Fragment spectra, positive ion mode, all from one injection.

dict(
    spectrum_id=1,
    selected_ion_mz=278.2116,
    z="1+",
    ions={58.066: (9, "C3H8N+"), 70.065: (3, "C4H8N+"), 81.070: (3, "C6H9+ loss of C11H19NO2"), 86.096: (3, "C5H12N+ loss of C12H16O2"), 91.054: (47, "C7H7+ loss of C10H21NO2"), 91.888: 3, 92.057: 3, 95.086: (2, "C7H11+ loss of C10H17NO2"), 149.023: 8, 186.149: (22, "C10H20NO2+ loss of C7H8"), 187.153: 4, 197.118: 4, 215.127: 2, 232.097: 7, 233.081: 4, 243.137: 2, 261.076: 2, 261.112: 2, 278.212: (100, "C17H28NO2+ precursor")}
)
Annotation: Ion C17H28NO2+, likely [M]+ of C17H28NO2; structure open. (p = 0.82). RT = 172 s.
Ranked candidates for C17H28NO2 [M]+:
C[N+](C)(CCCCCCCC(=O)O)Cc1ccccc1 (in silico) (24%)
not listed (76%)

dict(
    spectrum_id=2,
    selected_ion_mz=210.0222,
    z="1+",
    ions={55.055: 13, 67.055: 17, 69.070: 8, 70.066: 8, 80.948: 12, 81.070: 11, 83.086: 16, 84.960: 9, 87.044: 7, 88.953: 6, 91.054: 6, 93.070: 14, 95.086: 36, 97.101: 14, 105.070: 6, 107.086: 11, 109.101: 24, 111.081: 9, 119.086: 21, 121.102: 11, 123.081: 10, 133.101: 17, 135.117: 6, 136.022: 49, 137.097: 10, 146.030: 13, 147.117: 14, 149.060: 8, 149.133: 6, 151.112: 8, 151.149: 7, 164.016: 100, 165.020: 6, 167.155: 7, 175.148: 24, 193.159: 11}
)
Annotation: Best ion formula, uncertain: C9H8NO3S+. Much of the strong signal is not assigned to this ion. RT = 245 s

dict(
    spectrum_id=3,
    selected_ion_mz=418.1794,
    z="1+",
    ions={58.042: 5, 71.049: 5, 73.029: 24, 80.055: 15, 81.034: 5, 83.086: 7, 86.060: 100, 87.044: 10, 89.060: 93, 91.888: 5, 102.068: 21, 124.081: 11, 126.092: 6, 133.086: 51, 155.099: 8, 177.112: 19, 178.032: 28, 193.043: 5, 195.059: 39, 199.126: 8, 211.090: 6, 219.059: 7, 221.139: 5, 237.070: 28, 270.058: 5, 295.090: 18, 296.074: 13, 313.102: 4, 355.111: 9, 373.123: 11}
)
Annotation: Mass differences fit C2H7N to 373.123. By mass alone: 133.086 C6H13O3+, 126.092 C7H12NO+, 89.060 C4H9O2+, 87.044 C4H7O2+, 86.060 C4H8NO+, 83.086 C6H11+, 81.034 C5H5O+, 73.029 C3H5O2+, 71.049 C4H7O+. Commonly read as 133.086 (polyethylene glycol unit), 89.060 (polyethylene glycol unit), though other structures fit. No confident formula. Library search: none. RT = 195 s

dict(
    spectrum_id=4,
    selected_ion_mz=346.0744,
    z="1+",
    ions={107.049: (9, "C7H7O+"), 135.044: (6, "C8H7O2+"), 136.022: (20, "C7H6NS+"), 138.038: (6, "C7H8NS+"), 164.016: (100, "C8H6NOS+ loss of C9H10O4"), 165.020: 9, 184.043: (10, "C8H10NO2S+ loss of C9H6O3"), 192.012: (30, "C9H6NO2S+ loss of C8H10O3"), 194.027: (37, "C9H8NO2S+ loss of C8H8O3"), 210.022: (59, "C9H8NO3S+ loss of C8H8O2"), 211.026: 6, 254.063: (5, "C15H12NOS+ loss of C2H4O4"), 282.058: (11, "C16H12NO2S+ loss of CH2O2 + H2O")}
)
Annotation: Tentatively O=C(O)CN1C(=O)C(O)C(c2ccc(O)cc2)Sc2ccccc21 (C17H15NO5S, [M+H]+). (p = 0.67). RT = 212 s.
Ranked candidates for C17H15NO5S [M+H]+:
O=C(O)CN1C(=O)C(O)C(c2ccc(O)cc2)Sc2ccccc21 (67%)
not listed (33%)

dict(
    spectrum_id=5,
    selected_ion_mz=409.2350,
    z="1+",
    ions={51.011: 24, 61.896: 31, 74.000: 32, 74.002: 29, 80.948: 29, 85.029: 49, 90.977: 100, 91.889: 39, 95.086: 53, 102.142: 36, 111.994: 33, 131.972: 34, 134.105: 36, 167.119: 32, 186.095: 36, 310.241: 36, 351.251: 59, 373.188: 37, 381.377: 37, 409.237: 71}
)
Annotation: Best ion formula, uncertain: C21H38KO5+. This ion alone may not settle the call. Much of the strong signal is not assigned to this ion. RT = 260 s

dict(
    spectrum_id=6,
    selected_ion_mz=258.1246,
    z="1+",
    ions={55.055: (4, "C4H7+"), 70.065: (4, "C4H8N+ loss of C9H13ClO2"), 72.081: (5, "C4H10N+ loss of C9H11ClO2"), 86.097: (8, "C5H12N+ loss of C8H9ClO2"), 87.044: (4, "C4H7O2+ loss of C9H14ClN"), 91.887: 5, 91.890: 6, 98.060: (4, "C5H8NO+ loss of C8H13ClO"), 116.071: (7, "C5H10NO2+ loss of C8H11Cl"), 124.076: (6, "C7H10NO+ loss of C6H11ClO"), 132.081: (58, "C9H10N+ loss of C4H11ClO2"), 168.058: (100, "C9H11ClN+ loss of C4H10O2"), 169.061: 16, 170.055: 15, 179.107: (5, "C11H15O2+ loss of C2H6ClN"), 183.102: 5, 184.053: (8, "C9H11ClNO+ loss of C4H10O"), 186.068: (9, "C9H13ClNO+ loss of C4H8O"), 194.154: (6, "C12H20NO+ loss of CHClO"), 212.129: 5, 212.165: 9, 240.115: (4, "C13H19ClNO+ loss of H2O"), 242.128: 6, 258.126: (37, "C13H21ClNO2+ precursor")}
)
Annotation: Best ion formula, uncertain: C13H21ClNO2+. This scan alone may not settle the call. (p = 0.68). RT = 166 s.
Ranked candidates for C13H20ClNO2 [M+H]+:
CC(NC(C)(C)CO)C(O)c1ccc(Cl)cc1 (16%)
CC(NC(C)(C)CO)C(O)c1cccc(Cl)c1 (9%)
not listed (75%)

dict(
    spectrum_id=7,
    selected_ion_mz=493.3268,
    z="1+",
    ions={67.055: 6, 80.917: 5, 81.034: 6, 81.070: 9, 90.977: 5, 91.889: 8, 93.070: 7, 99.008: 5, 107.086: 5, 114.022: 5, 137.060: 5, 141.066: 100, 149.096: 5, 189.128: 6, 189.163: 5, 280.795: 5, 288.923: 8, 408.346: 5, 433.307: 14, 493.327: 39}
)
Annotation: Mass differences fit C2H4O2 to 433.307. By mass alone: 149.096 C10H13O+, 141.066 C6H9N2O2+, 93.070 C7H9+, 81.070 C6H9+, 81.034 C5H5O+, 67.055 C5H7+. Ranked ion formulas (unconfirmed): C27H45N2O6+ (71% of fragment height). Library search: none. RT = 256 s

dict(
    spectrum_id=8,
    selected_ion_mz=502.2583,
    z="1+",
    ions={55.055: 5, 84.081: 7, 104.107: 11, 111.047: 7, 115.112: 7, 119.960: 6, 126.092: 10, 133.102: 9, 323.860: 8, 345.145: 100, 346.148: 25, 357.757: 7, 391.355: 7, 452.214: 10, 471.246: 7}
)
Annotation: By mass alone: 133.102 C10H13+, 126.092 C7H12NO+, 115.112 C7H15O+, 104.107 C5H14NO+, 84.081 C5H10N+, 55.055 C4H7+. No confident formula. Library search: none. RT = 224 s

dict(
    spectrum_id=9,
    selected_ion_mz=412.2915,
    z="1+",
    ions={57.034: (8, "C3H5O+"), 59.050: (100, "C3H7O+"), 60.053: 4, 81.070: (5, "C6H9+"), 87.044: (37, "C4H7O2+"), 95.086: (4, "C7H11+"), 107.086: (4, "C8H11+"), 117.091: (26, "C6H13O2+"), 133.101: (5, "C10H13+"), 175.133: (9, "C9H19O3+"), 341.248: 6, 352.132: 5}
)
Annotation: Best ion formula, uncertain: C19H42NO8+. (p = 0.66). RT = 238 s.
Ranked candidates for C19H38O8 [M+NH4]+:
CC(COC(C)COC(C)COC(C)COC(C)COC(C)CO)OC=O (in silico) (10%)
CC(O)COC(C)COC(C)COC(C)COC(C)COC(C)COC=O (in silico) (6%)
not listed (84%)

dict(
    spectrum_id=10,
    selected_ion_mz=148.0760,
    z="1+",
    ions={51.911: 1, 58.914: 1, 68.944: 1, 73.065: 1, 80.993: 1, 84.044: (1, "C4H6NO+ loss of C5H4"), 88.953: 3, 89.940: 1, 93.070: (1, "C7H9+ loss of C2HNO"), 97.008: 3, 102.091: 1, 103.054: (2, "C8H7+ loss of CH3NO"), 105.034: (3, "C7H5O+ loss of C2H5N"), 105.070: (2, "C8H9+ loss of HNCO"), 106.066: (1, "C7H8N+ loss of C2H2O"), 120.081: (9, "C8H10N+ loss of CO"), 121.029: 3, 121.084: 1, 122.020: 3, 126.972: 2, 130.066: (12, "C9H8N+ loss of H2O"), 130.967: 2, 133.052: (3, "C8H7NO+•"), 148.076: (100, "C9H10NO+ precursor")}
)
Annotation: Ion C9H10NO+, likely [M+H]+ of C9H9NO; structure open. (p = 0.89). RT = 182 s.
Ranked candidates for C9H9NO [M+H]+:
3-methyl-1H-indol-2-ol, Cc1c(O)[nH]c2ccccc12 (20%)
not listed (80%)

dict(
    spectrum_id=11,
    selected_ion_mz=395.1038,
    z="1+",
    ions={55.055: (3, "C4H7+"), 70.065: (3, "C4H8N+"), 72.081: (20, "C4H10N+"), 79.054: (3, "C6H7+"), 81.034: (2, "C5H5O+"), 81.070: (2, "C6H9+"), 83.085: (2, "C6H11+"), 86.097: (3, "C5H12N+"), 95.049: (2, "C6H7O+"), 96.042: (4, "C3H7NNaO+"), 97.065: (3, "C6H9O+"), 105.070: (5, "C8H9+"), 108.042: (6, "C4H7NNaO+"), 116.071: (8, "C5H10NO2+"), 117.070: (3, "C9H9+"), 126.091: (5, "C7H12NO+"), 131.086: (3, "C10H11+"), 138.092: (7, "C8H12NO+"), 145.101: (3, "C11H13+"), 148.076: (5, "C9H10NO+"), 149.024: (2, "C8H5O3+"), 152.071: (2, "C8H10NO2+"), 164.071: (3, "C9H10NO2+"), 166.086: (10, "C9H12NO2+"), 168.102: (3, "C9H14NO2+"), 182.082: (8, "C9H12NO3+"), 184.134: 4, 200.045: (14, "C10H9NaO3+•"), 201.048: 3, 232.064: (19, "C9H14NO4S+ loss of C10H6NNa"), 254.139: 6, 259.051: 3, 319.166: 2, 367.109: (5, "C18H20N2NaO3S+ loss of CO"), 391.455: 2, 395.104: (100, "C19H20N2NaO4S+ precursor")}
)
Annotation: Best ion formula, uncertain: C19H20N2NaO4S+. (p = 0.57). RT = 195 s

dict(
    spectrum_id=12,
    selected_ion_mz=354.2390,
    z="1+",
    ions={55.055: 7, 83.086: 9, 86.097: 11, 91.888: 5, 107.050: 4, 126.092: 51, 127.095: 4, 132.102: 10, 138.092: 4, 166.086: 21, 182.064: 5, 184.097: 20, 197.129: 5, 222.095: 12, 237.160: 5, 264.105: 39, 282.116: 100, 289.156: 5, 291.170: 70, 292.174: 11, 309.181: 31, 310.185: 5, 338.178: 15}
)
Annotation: Mass differences fit C2H7N to 309.181. By mass alone: 132.102 C6H14NO2+, 126.092 C7H12NO+, 86.097 C5H12N+, 83.086 C6H11+, 55.055 C4H7+. No confident formula. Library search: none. RT = 183 s

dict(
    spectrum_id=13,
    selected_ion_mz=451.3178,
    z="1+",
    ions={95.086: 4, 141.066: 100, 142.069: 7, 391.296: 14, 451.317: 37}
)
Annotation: By mass alone: 141.066 C6H9N2O2+. Ranked ion formulas (unconfirmed): C25H43N2O5+ (80% of fragment height). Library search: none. RT = 259 s

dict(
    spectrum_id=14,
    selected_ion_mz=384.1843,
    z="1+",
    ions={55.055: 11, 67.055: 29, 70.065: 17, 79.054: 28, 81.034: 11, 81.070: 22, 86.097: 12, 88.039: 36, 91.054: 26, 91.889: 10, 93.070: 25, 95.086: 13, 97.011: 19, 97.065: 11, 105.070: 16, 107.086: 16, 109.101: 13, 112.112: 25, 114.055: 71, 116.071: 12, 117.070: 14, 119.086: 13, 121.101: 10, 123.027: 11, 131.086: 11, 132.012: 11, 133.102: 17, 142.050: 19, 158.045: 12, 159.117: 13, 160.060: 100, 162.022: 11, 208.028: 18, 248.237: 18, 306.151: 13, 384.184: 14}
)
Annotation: Ranked ion formulas (unconfirmed): C19H30NO5S+ (100% of fragment height). Top candidate: [M+H]+ of C19H29NO5S. Assuming C19H30NO5S+: fragments: 248.237 C17H30N+, 208.028 C6H10NO5S+, 162.022 C5H8NO3S+, 160.060 C6H10NO4+, 159.117 C12H15+, 158.045 C6H8NO4+, 142.050 C6H8NO3+, 133.102 C10H13+, 132.012 C4H6NO2S+, 131.086 C10H11+, 123.027 C7H7S+, 121.101 C9H13+, 119.086 C9H11+, 117.070 C9H9+, 116.071 C5H10NO2+, 114.055 C5H8NO2+, 112.112 C7H14N+, 109.101 C8H13+, 107.086 C8H11+, 105.070 C8H9+, 97.065 C6H9O+, 97.011 C5H5S+, 95.086 C7H11+, 93.070 C7H9+, 91.054 C7H7+, 88.039 C3H6NO2+, 86.097 C5H12N+, 81.070 C6H9+, 81.034 C5H5O+, 79.054 C6H7+, 70.065 C4H8N+, 67.055 C5H7+, 55.055 C4H7+. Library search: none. RT = 221 s

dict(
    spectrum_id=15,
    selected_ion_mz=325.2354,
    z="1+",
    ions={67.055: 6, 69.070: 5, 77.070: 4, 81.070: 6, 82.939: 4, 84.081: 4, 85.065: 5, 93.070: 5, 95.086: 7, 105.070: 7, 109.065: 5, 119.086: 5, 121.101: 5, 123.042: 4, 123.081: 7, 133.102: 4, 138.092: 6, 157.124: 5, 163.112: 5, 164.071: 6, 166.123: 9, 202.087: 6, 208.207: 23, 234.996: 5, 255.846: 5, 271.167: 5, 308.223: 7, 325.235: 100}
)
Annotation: By mass alone: 123.081 C8H11O+, 121.101 C9H13+, 109.065 C7H9O+, 105.070 C8H9+, 95.086 C7H11+, 93.070 C7H9+, 85.065 C5H9O+, 84.081 C5H10N+, 81.070 C6H9+, 69.070 C5H9+, 67.055 C5H7+. Commonly read as 84.081 (lysine or pipecolate immonium), though other structures fit. No confident formula. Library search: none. RT = 240 s

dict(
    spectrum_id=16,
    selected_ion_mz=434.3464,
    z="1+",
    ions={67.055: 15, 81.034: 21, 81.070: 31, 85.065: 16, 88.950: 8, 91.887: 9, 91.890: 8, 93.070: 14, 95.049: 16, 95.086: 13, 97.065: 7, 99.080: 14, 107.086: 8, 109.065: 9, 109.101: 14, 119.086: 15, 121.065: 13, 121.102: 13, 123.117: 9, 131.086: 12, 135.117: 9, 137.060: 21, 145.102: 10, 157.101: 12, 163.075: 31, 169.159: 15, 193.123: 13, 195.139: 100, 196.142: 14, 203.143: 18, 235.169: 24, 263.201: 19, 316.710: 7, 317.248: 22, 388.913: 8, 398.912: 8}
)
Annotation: By mass alone: 169.159 C11H21O+, 157.101 C12H13+, 145.102 C11H13+, 137.060 C8H9O2+, 135.117 C10H15+, 131.086 C10H11+, 123.117 C9H15+, 121.102 C9H13+, 121.065 C8H9O+, 119.086 C9H11+, 109.101 C8H13+, 109.065 C7H9O+, 107.086 C8H11+, 99.080 C6H11O+, 97.065 C6H9O+, 95.086 C7H11+, 95.049 C6H7O+, 93.070 C7H9+, 85.065 C5H9O+, 81.070 C6H9+, 81.034 C5H5O+, 67.055 C5H7+. Ranked ion formulas (unconfirmed): C23H48NO6+ (91% of fragment height). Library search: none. RT = 252 s

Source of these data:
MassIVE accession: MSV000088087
